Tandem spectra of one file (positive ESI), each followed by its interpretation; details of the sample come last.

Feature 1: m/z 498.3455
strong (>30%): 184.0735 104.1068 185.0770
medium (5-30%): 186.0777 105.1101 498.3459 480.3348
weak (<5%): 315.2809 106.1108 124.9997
Best ion formula, uncertain: C24H51NO7P+. The selected precursor is its M+2 isotope peak. Confidence 0.75. tR 453 s.

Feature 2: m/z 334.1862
strong (>30%): 97.0644 [C6H9O+] 215.1292 113.0598 [C6H9O2+] 115.0756 [C6H11O2+] 131.0703 [C6H11O3+] 169.0856 [C9H13O3+] 101.0598 [C5H9O2+] 99.0439 [C5H7O2+] 157.0868 [C8H13O3+] 109.0648 [C7H9O+] 111.0801 [C7H11O+] 123.0798 [C8H11O+]
medium (5-30%): 149.0601 [C9H9O2+] 125.0609 141.0917 [C8H13O2+] 328.4015 329.9074
Likely formula C15H24O7 ([M+NH4]+, ion C15H28NO7+). A better scan would help confirm this. Confidence 0.75. tR 442 s.

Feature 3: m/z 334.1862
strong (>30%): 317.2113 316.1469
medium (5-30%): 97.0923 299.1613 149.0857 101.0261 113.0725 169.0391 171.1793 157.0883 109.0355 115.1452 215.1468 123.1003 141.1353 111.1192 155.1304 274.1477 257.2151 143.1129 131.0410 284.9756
The ion is C15H28NO7+. A better scan would help confirm this. tR 443 s.

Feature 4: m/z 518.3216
strong (>30%): 459.2487 [C21H41NaO7P+] 146.9819 [C2H5NaO4P+] 313.2741 [C19H37O3+]
medium (5-30%): 518.3223 [C24H50NNaO7P+ precursor] 104.1069 [C5H14NO+]
weak (<5%): 335.2560 184.0735
A weak lead: LPC 16:0, C24H50NO7P, [M+Na]+. Confidence 0.64. tR 446 s.

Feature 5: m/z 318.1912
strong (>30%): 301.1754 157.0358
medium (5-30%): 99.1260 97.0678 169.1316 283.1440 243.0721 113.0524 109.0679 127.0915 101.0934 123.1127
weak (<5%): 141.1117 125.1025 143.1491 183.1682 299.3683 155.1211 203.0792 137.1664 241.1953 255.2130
The ion is C15H28NO6+. A better scan would help confirm this. tR 444 s.

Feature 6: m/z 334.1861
strong (>30%): 97.0650 [C6H9O+] 99.0440 [C5H7O2+] 115.0751 [C6H11O2+] 113.0600 [C6H9O2+] 215.1278 [C11H19O4+] 131.0707 [C6H11O3+] 317.2836 169.0854 [C9H13O3+] 101.0598 [C5H9O2+] 109.0640 [C7H9O+] 109.1011 [C8H13+] 184.0690 123.0801 [C8H11O+]
medium (5-30%): 124.0786 100.0999 111.0813 [C7H11O+] 149.0600 [C9H9O2+] 267.1157 179.8589 273.1450 93.0709 [C7H9+] 121.0994
Likely formula C15H24O7 ([M+NH4]+, ion C15H28NO7+). A better scan would help confirm this. Confidence 0.72. tR 434 s.

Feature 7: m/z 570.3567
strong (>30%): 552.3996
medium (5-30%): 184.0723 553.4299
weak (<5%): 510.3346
Best ion formula, uncertain: C30H53NO7P+. A better scan would help confirm this. Some main peaks are unassigned, so the spectrum may be mixed. tR 441 s.

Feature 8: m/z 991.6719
strong (>30%): 496.3790 [C32H50NO3+] 599.4677
medium (5-30%): 478.4002 [C26H57NO4P+] 510.4153 [C30H56NO5+]
weak (<5%): 497.0758
The ion is C48H101N2O14P2+. A better scan would help confirm this. Confidence 0.96. tR 453 s.

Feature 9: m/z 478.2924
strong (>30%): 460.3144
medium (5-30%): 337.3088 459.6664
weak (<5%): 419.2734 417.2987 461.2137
The ion is C23H45NO7P+. A better scan would help confirm this. tR 433 s.

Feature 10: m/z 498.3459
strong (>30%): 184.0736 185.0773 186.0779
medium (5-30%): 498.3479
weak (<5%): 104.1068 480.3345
The ion is C24H51NO7P+. Class: Glycerophospholipids. The selected precursor is its M+2 isotope peak. Confidence 0.91. tR 436 s.

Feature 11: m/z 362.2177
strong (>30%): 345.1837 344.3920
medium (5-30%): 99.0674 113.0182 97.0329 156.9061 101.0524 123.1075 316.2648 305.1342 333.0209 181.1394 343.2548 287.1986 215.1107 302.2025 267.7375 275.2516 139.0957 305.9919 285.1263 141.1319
Best ion formula, uncertain: C17H32NO7+. A better scan would help confirm this. tR 440 s.

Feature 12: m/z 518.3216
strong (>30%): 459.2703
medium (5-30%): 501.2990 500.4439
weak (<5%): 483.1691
A weak lead: LPC 16:0, C24H50NO7P, [M+Na]+. A better scan would help confirm this. Confidence 0.59. tR 447 s.

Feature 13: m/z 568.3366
strong (>30%): 509.2639 [C25H43NaO7P+] 104.1069 [C5H14NO+]
medium (5-30%): 568.3377 [C28H52NNaO7P+ precursor]
weak (<5%): 146.9820 [C2H5NaO4P+] 184.0735
Likely formula C28H52NO7P ([M+Na]+, ion C28H52NNaO7P+). Class: Glycerophospholipids. Confidence 0.92. tR 444 s.

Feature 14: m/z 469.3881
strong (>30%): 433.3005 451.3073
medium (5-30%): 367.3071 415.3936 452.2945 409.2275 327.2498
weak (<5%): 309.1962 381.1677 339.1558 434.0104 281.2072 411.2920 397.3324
Best ion formula, uncertain: C28H53O5+. A better scan would help confirm this. Some main peaks are unassigned, so the spectrum may be mixed. tR 448 s.

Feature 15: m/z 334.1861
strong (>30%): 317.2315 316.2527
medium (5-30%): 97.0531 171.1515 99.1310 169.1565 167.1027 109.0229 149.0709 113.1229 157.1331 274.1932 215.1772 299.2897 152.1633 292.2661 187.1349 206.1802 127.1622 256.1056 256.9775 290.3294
The ion is C15H28NO7+. A better scan would help confirm this. tR 434 s.

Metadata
Species: Homo sapiens
Acquired on: LTQ Velos ETD
Run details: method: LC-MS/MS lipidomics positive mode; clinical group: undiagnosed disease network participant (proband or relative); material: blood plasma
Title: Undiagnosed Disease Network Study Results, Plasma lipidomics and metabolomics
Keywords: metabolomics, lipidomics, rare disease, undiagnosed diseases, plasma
